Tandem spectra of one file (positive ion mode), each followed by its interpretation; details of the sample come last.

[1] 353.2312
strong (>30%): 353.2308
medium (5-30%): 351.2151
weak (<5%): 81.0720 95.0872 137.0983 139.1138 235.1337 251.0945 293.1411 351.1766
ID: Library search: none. No formula scored well. Fragments with one fitting formula: 139.1138 C9H15O+, 137.0983 C9H13O+, 95.0872 C7H11+. RT = 5.4 min

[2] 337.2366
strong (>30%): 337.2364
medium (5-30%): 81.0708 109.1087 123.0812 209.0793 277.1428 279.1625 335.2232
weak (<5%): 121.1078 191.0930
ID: Ion formula probably C18H34NaO4+. This ion alone may not settle the call. RT = 6.1 min

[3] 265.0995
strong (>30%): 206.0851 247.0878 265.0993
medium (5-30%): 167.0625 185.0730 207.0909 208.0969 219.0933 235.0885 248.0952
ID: Likely Perlolyrine, OCc1ccc(-c2nccc3c2[nH]c2ccccc23)o1 (C16H12N2O2, [M+H]+). RT = 4.0 min.
Fragment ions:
m/z 265.0993 C16H13N2O2+ precursor
m/z 247.0878 C16H11N2O+ (H2O lost)
m/z 235.0885 C15H11N2O+ (CH2O lost)
m/z 219.0933 C15H11N2+ (CH2O2 lost)
m/z 185.0730 C11H9N2O+ (C5H4O lost)
m/z 167.0625 C11H7N2+ (piece *c1nccc2c1[nH]c1ccccc12)
Ranked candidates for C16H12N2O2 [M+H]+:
Perlolyrine, OCc1ccc(-c2nccc3c2[nH]c2ccccc23)o1, p=0.73
other, p=0.27

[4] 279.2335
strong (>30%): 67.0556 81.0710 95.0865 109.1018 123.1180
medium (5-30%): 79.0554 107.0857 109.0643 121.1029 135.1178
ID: Probably FA 18:3, C18H30O2, as [M+H]+. RT = 6.9 min.
Fragment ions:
m/z 135.1178 C10H15+ (C8H16O2 lost)
m/z 123.1180 C9H15+ (C9H16O2 lost)
m/z 121.1029 C9H13+ (C9H18O2 lost)
m/z 109.1018 C8H13+ (C10H18O2 lost)
m/z 107.0857 C8H11+ (C10H20O2 lost)
m/z 95.0865 C7H11+ (C11H20O2 lost)
m/z 81.0710 C6H9+ (C12H22O2 lost)
m/z 79.0554 C6H7+
m/z 67.0556 C5H7+

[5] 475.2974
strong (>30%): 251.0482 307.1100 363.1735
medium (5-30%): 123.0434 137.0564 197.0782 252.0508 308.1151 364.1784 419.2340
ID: Tentatively bis(2,4-ditert-butylphenyl) hydrogen phosphate, CC(C)(C)c1ccc(OP(=O)(O)Oc2ccc(C(C)(C)C)cc2C(C)(C)C)c(C(C)(C)C)c1 (C28H43O4P, [M+H]+). Likely class: Organic phosphoric acids and derivatives. RT = 8.3 min.
Fragment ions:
m/z 363.1735 C20H28O4P+ (C8H16 lost)
m/z 307.1100 C16H20O4P+ (C12H24 lost)
m/z 251.0482 C12H12O4P+
Ranked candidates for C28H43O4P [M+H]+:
bis(2,4-ditert-butylphenyl) hydrogen phosphate, CC(C)(C)c1ccc(OP(=O)(O)Oc2ccc(C(C)(C)C)cc2C(C)(C)C)c(C(C)(C)C)c1, p=0.55
other, p=0.45

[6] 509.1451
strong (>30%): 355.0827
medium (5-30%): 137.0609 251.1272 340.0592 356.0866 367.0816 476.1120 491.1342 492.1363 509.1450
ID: Ion C27H25O10+, likely [M+H]+ of C27H24O10; structure open. RT = 4.8 min.
Fragment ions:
m/z 509.1450 C27H25O10+ precursor
m/z 491.1342 C27H23O9+ (H2O lost)
m/z 367.0816 C20H15O7+ (C7H10O3 lost)
m/z 355.0827 C19H15O7+ (C8H10O3 lost)
m/z 137.0609 C8H9O2+
Ranked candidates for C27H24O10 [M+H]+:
COc1cc(C2c3c(cc(OC)c(O)c3OC)-c3oc4cc(O)cc(O)c4c(=O)c3C2CO)ccc1O, p=0.14
other, p=0.86

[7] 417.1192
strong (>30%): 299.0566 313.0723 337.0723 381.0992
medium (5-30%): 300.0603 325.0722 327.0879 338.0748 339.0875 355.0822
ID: Tentatively CC1OC(c2c(O)cc(O)c3c(=O)cc(-c4ccc(O)c(O)c4)oc23)CC(O)C1O or a related isomer (C21H20O9, [M+H]+). Likely class: Flavonoids. RT = 4.7 min.
Fragment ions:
m/z 381.0992 C21H17O7+ (2 H2O lost)
m/z 355.0822 C19H15O7+ (C2H6O2 lost)
m/z 339.0875 C19H15O6+ (C2H6O3 lost)
m/z 337.0723 C19H13O6+ (C2H8O3 lost)
m/z 327.0879 C18H15O6+ (C3H6O3 lost)
m/z 325.0722 C18H13O6+ (C3H8O3 lost)
m/z 313.0723 C17H13O6+ (C4H8O3 lost)
m/z 299.0566 C16H11O6+ (C5H10O3 lost)
Ranked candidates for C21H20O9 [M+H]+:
CC1OC(c2c(O)cc(O)c3c(=O)cc(-c4ccc(O)c(O)c4)oc23)CC(O)C1O, p=0.13
CC1OC(c2c(O)cc3oc(-c4ccc(O)c(O)c4)cc(=O)c3c2O)CC(O)C1O, p=0.04
other, p=0.83

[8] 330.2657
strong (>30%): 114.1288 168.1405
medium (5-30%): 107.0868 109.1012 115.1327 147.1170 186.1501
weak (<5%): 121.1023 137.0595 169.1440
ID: Ion formula probably C18H36NO4+. RT = 4.8 min.
Fragment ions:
m/z 186.1501 C10H20NO2+ (C8H16O2 lost)
m/z 168.1405 C10H18NO+ (C8H18O3 lost)
m/z 147.1170 C11H15+ (C7H21NO4 lost)
m/z 121.1023 C9H13+
m/z 114.1288 C7H16N+
m/z 109.1012 C8H13+
m/z 107.0868 C8H11+

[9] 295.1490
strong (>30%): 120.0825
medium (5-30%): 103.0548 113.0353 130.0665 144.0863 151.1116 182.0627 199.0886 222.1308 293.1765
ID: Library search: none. Tentative formulas, best first: C15H23N2O2S+ (68% of fragment height). Fragments with one fitting formula: 130.0665 C9H8N+, 120.0825 C8H10N+. Commonly read as 130.0665 (indole methylene), 120.0825 (phenylalanine immonium), though other structures fit. RT = 4.6 min

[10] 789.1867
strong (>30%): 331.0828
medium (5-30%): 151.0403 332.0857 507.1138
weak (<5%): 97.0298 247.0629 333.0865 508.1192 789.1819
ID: Ion C36H37O20+, likely [M+H]+ of C36H36O20; structure open. RT = 4.3 min.
Fragment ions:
m/z 507.1138 C23H23O13+
m/z 331.0828 C17H15O7+
m/z 151.0403 C8H7O3+
m/z 97.0298 C5H5O2+

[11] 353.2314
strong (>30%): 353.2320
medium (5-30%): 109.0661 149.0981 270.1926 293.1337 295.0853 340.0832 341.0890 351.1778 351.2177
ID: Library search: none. No formula scored well. RT = 5.1 min

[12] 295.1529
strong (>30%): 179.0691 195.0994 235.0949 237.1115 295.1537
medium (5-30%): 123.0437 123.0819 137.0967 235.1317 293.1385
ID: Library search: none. No formula scored well. Precursor loses C2H4O2 to 235.1317. RT = 10.3 min

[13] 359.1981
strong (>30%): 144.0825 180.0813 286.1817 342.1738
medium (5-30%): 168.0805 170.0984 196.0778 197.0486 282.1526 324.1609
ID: Ion C20H27N2O4+, likely [M+H]+ of C20H26N2O4; structure open. RT = 4.3 min.
Fragment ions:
m/z 342.1738 C20H24NO4+ (NH3 lost)
m/z 324.1609 C20H22NO3+ (H2O + NH3 lost)
m/z 286.1817 C18H24NO2+ (C2H3NO2 lost)
m/z 282.1526 C18H20NO2+ (C2H7NO2 lost)
m/z 196.0778 C13H10NO+ (C7H17NO3 lost)
m/z 180.0813 C13H10N+ (C7H17NO4 lost)
m/z 170.0984 C12H12N+ (C8H15NO4 lost)
m/z 144.0825 C10H10N+
Ranked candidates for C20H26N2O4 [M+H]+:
O=C(O)CCCCCCCC1NC(C(=O)O)Cc2c1[nH]c1ccccc21 (in silico), p=0.15
other, p=0.85

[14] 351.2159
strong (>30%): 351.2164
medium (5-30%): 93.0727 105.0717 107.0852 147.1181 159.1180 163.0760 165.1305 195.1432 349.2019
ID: Ion formula probably C18H32NaO5+. This ion alone may not settle the call. RT = 5.4 min

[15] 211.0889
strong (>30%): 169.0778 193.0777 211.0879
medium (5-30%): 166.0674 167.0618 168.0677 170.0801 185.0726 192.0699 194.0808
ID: Tentatively 1-acetyl beta carboline, CC(=O)c1nccc2c1[nH]c1ccccc12 (C13H10N2O, [M+H]+). RT = 5.3 min.
Fragment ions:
m/z 211.0879 C13H11N2O+ precursor
m/z 193.0777 C13H9N2+ (H2O lost)
m/z 185.0726 C11H9N2O+ (C2H2 lost)
m/z 169.0778 C11H9N2+ (C2H2O lost)
m/z 167.0618 C11H7N2+ (C2H4O lost)
m/z 166.0674 C12H8N+ (CH3NO lost)
Ranked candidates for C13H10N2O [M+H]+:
1-acetyl beta carboline, CC(=O)c1nccc2c1[nH]c1ccccc12, p=0.56
1-(9H-pyrido[3,4-b]indol-3-yl)ethanone, CC(=O)c1cc2c(cn1)[nH]c1ccccc12, p=0.04
other, p=0.40

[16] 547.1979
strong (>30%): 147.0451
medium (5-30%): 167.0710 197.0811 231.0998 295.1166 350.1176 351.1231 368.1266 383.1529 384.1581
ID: Composition C31H31O9+; not identified further. A better scan would help confirm this. RT = 5.5 min.
Fragment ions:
m/z 383.1529 C22H23O6+ (C9H8O3 lost)
m/z 351.1231 C21H19O5+ (C10H12O4 lost)
m/z 295.1166 C22H15O+
m/z 197.0811 C10H13O4+
m/z 167.0710 C9H11O3+
m/z 147.0451 C9H7O2+

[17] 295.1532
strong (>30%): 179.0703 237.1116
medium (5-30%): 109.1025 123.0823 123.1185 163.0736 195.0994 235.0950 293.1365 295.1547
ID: Ion formula probably C16H23O5+. The call may need more than this one scan. RT = 10.8 min

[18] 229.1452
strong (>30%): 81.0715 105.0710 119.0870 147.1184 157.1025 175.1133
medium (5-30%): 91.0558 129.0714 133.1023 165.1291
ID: Probably FA 12:2;O2, C12H20O4, as [M+H]+. RT = 4.8 min.
Fragment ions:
m/z 175.1133 C12H15O+ (3 H2O lost)
m/z 165.1291 C11H17O+ (CH2O2 + H2O lost)
m/z 157.1025 C12H13+ (H8O4 lost)
m/z 147.1184 C11H15+ (CH6O4 lost)
m/z 133.1023 C10H13+ (C2H8O4 lost)
m/z 129.0714 C10H9+ (C2H12O4 lost)
m/z 119.0870 C9H11+ (C3H10O4 lost)
m/z 105.0710 C8H9+ (C4H12O4 lost)
m/z 91.0558 C7H7+ (C5H14O4 lost)
m/z 81.0715 C6H9+ (C6H12O4 lost)

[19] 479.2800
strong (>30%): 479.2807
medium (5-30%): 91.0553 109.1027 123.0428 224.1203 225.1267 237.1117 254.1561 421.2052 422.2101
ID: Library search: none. No formula scored well. Fragments with one fitting formula: 109.1027 C8H13+, 91.0553 C7H7+. Commonly read as 91.0553 (benzyl or tropylium), though other structures fit. RT = 10.9 min

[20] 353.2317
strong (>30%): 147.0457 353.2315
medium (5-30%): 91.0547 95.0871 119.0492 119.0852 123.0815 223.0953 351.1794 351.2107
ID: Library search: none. No formula scored well. Fragments with one fitting formula: 95.0871 C7H11+, 91.0547 C7H7+. Commonly read as 91.0547 (benzyl or tropylium), though other structures fit. RT = 5.7 min

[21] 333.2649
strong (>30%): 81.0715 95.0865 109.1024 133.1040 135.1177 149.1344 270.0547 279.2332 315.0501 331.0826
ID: Ion C18H37O5+, likely [M+H]+ of C18H36O5; structure open. Likely class: Fatty Acyls. RT = 5.3 min.
Fragment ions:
m/z 279.2332 C18H31O2+ (3 H2O lost)
m/z 149.1344 C11H17+ (C7H20O5 lost)
m/z 135.1177 C10H15+ (C8H22O5 lost)
m/z 109.1024 C8H13+
m/z 95.0865 C7H11+
m/z 81.0715 C6H9+

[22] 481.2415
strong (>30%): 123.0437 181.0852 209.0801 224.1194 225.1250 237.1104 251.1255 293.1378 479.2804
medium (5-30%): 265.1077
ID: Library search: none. No formula scored well. RT = 10.0 min

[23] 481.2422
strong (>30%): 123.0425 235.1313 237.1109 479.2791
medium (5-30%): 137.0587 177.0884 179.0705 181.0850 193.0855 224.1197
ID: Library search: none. No formula scored well. RT = 10.0 min

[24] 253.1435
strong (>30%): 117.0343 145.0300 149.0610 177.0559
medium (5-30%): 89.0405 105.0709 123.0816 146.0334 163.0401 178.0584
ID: Ion formula probably C14H21O4+. The call may need more than this one scan. Much of the strong signal is not assigned to this ion. RT = 4.3 min

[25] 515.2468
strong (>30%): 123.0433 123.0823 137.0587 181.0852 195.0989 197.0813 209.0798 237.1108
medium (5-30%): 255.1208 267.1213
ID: Ion formula probably C21H35N6O9+. The call may need more than this one scan. RT = 10.7 min.
Fragment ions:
m/z 195.0989 C6H15N2O5+
m/z 181.0852 C6H9N6O+
m/z 123.0823 C8H11O+

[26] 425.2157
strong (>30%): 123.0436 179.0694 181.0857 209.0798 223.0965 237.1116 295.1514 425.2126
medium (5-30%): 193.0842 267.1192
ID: Ion C20H34NaO8+, likely [M+Na]+ of C20H34O8; structure open. RT = 10.5 min.
Fragment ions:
m/z 237.1116 C11H18NaO4+ (C9H16O4 lost)
m/z 223.0965 C10H16NaO4+
m/z 209.0798 C9H14NaO4+
m/z 193.0842 C9H14NaO3+
m/z 181.0857 C8H14NaO3+
m/z 179.0694 C8H12NaO3+
m/z 123.0436 C5H8NaO2+

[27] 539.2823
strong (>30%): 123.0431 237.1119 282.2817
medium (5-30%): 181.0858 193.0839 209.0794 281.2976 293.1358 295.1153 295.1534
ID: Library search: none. No formula scored well. RT = 10.7 min

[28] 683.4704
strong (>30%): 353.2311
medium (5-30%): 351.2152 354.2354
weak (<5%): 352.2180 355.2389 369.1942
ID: Ion formula probably C36H68NaO10+. RT = 5.2 min

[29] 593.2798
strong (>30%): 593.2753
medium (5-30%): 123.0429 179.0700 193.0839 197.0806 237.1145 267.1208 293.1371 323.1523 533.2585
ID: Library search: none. No formula scored well. Precursor loses C2H4O2 to 533.2585. RT = 8.8 min

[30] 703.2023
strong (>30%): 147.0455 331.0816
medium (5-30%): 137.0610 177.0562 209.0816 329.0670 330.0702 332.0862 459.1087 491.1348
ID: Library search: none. Tentative formulas, best first: C32H35N2O16+ (93% of fragment height). RT = 5.7 min

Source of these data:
Species: Zea mays
Instrument: maXis
Preparation in this study: Foodomics extraction protocol for silage samples; LC-MS on a maXis QTOF instrument.
Treatment: after ensiling
Material: corn silage
Title: Corn silage samples 2017-2018
